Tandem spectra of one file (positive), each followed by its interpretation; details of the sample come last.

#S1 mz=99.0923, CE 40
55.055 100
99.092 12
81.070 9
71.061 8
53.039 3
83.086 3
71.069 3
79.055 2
Ion formula probably C5H11N2+. Retention 11.5 min.
Peaks:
  55.055 C4H7+
  71.061 C3H7N2+
  99.092 C5H11N2+ (precursor)

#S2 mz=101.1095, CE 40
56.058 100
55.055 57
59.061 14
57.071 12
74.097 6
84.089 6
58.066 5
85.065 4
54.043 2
Low-mass fragments fit 74.097 C4H12N+, 59.061 C2H7N2+, 57.071 C4H9+, 55.055 C4H7+. The spectrum may be mixed. Retention 11.6 min.

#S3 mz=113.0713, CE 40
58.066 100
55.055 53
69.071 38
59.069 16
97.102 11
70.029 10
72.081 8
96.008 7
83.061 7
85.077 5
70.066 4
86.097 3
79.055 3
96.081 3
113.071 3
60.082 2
Ion formula probably C5H9N2O+. The call may need more than this one scan. The spectrum may be mixed. Retention 11.5 min.
Peaks:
  55.055 C4H7+
  58.066 C3H8N+
  70.029 C3H4NO+
  83.061 C4H7N2+
  85.077 C4H9N2+
  113.071 C5H9N2O+ (precursor)

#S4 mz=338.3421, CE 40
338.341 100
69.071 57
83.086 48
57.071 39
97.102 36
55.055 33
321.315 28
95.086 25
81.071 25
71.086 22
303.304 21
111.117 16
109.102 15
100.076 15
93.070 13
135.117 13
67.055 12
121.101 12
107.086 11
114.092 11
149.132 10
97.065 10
C22H44NO+; most likely C22H43NO as [M+H]+. No structure assigned. Retention 11.5 min.
Peaks:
  55.055 C4H7+
  57.071 C4H9+
  67.055 C5H7+
  69.071 C5H9+
  71.086 C5H11+
  81.071 C6H9+
  83.086 C6H11+
  93.070 C7H9+
  95.086 C7H11+
  97.065 C6H9O+
  97.102 C7H13+
  100.076 C5H10NO+
  107.086 C8H11+
  109.102 C8H13+
  111.117 C8H15+
  114.092 C6H12NO+
  121.101 C9H13+
  135.117 C10H15+
  149.132 C11H17+
  321.315 C22H41O+
  338.341 C22H44NO+ (precursor)

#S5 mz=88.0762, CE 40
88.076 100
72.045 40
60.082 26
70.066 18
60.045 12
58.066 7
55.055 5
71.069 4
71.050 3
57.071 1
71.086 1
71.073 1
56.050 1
C4H10NO+; most likely C4H9NO as [M+H]+. No structure assigned. Retention 11.6 min.
Chance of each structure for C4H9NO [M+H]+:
  0.32 Dimethylacetamide, CC(=O)N(C)C
  0.13 Isobutyramide, CC(C)C(N)=O
  0.07 Butyramide, CCCC(N)=O
  0.06 2-methylazetidin-2-ol, CC1(O)CCN1
  0.04 2-amino-2-methylcyclopropan-1-ol, CC1(N)CC1O
  0.38 none of these
Peaks:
  58.066 C3H8N+
  60.045 C2H6NO+
  60.082 C3H10N+
  70.066 C4H8N+
  71.050 C4H7O+
  72.045 C3H6NO+
  88.076 C4H10NO+ (precursor)

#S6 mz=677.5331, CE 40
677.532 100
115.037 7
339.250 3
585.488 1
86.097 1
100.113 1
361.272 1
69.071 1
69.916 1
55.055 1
Low-mass fragments fit 100.113 C6H14N+, 86.097 C5H12N+, 69.071 C5H9+, 55.055 C4H7+. Retention 11.6 min.

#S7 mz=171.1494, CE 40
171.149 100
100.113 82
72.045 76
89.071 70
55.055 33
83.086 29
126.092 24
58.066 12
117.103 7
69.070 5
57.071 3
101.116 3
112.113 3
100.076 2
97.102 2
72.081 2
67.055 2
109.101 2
C9H19N2O+; most likely C9H18N2O as [M+H]+. No structure assigned. Retention 11.5 min.
Peaks:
  55.055 C4H7+
  57.071 C4H9+
  58.066 C3H8N+
  69.070 C5H9+
  72.045 C3H6NO+
  83.086 C6H11+
  89.071 C3H9N2O+
  100.113 C6H14N+
  117.103 C5H13N2O+
  126.092 C7H12NO+
  171.149 C9H19N2O+ (precursor)

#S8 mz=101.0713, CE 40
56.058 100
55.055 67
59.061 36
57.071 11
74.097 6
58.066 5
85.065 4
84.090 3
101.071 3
C4H9N2O+; most likely C4H8N2O as [M+H]+. No structure assigned. The spectrum may be mixed. Retention 11.5 min.

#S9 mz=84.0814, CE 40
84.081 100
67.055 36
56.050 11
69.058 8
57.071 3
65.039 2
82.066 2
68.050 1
C5H10N+; most likely C5H9N as [M+H]+. No structure assigned. Retention 11.6 min.
Peaks:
  56.050 C3H6N+
  57.071 C4H9+
  67.055 C5H7+
  84.081 C5H10N+ (precursor)

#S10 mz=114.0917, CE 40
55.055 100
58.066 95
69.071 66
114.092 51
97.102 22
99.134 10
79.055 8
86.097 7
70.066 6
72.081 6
Likely Caprolactam, OC1=NCCCCC1 (C6H11NO, [M+H]+). The spectrum may be mixed. Retention 11.6 min.
Chance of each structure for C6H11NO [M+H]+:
  0.77 Caprolactam, OC1=NCCCCC1
  0.23 none of these
Peaks:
  55.055 C4H7+
  58.066 C3H8N+
  69.071 C5H9+
  70.066 C4H8N+
  72.081 C4H10N+
  79.055 C6H7+
  86.097 C5H12N+
  114.092 C6H12NO+ (precursor)

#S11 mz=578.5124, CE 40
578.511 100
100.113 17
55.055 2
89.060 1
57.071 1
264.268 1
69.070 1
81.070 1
Probably Cer 34:0;O3, C34H69NO4, as [M+Na]+. Another ion of the same compound would help confirm this. Retention 11.5 min.
Peaks:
  55.055 C4H7+
  57.071 C4H9+
  100.113 C6H14N+
  264.268 C16H35NNa+
  578.511 C34H69NNaO4+ (precursor)

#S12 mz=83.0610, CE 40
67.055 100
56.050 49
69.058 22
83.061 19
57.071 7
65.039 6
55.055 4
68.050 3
Mass differences fit HCN to 56.050. Low-mass fragments fit 56.050 C3H6N+. Retention 11.5 min.

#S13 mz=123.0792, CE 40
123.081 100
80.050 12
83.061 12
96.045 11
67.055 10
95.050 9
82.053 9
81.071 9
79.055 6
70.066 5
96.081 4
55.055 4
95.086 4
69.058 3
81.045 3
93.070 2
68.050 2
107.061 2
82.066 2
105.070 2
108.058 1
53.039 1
Low-mass fragments fit 107.061 C6H7N2+, 105.070 C8H9+, 95.086 C7H11+, 95.050 C6H7O+, 93.070 C7H9+, 83.061 C4H7N2+, 82.066 C5H8N+, 81.071 C6H9+, 81.045 C4H5N2+, 80.050 C5H6N+, 79.055 C6H7+, 70.066 C4H8N+, 68.050 C4H6N+, 67.055 C5H7+, 55.055 C4H7+, 53.039 C4H5+. Retention 11.5 min.

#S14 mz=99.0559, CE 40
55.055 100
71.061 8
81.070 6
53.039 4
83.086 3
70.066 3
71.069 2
C4H7N2O+; most likely C4H6N2O as [M+H]+. No structure assigned. The spectrum may be mixed. Retention 11.5 min.

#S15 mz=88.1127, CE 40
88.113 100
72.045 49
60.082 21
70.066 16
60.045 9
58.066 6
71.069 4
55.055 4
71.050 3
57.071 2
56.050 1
Mass differences fit C2H4 to 60.082. Low-mass fragments fit 60.082 C3H10N+, 58.066 C3H8N+. The spectrum may be mixed. Retention 11.5 min.

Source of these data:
Species: Mus musculus
MS platform: ABI Sciex 5600 TripleTOF
Preparation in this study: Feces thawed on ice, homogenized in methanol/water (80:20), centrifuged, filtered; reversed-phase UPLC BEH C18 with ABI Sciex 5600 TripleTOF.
Study design: Ovariectomized mice were given irisin or saline, with sham-operated mice as controls, to test effects on bone repair and gut protection. Fecal metabolomics was run on mice.
Run details: treatment: ovariectomy plus saline injection; material: Feces; chromatography: Reversed phase; ACQUITY UPLC BEH C18 (100 x 2.1mm,1.7um); sample source: feces
Data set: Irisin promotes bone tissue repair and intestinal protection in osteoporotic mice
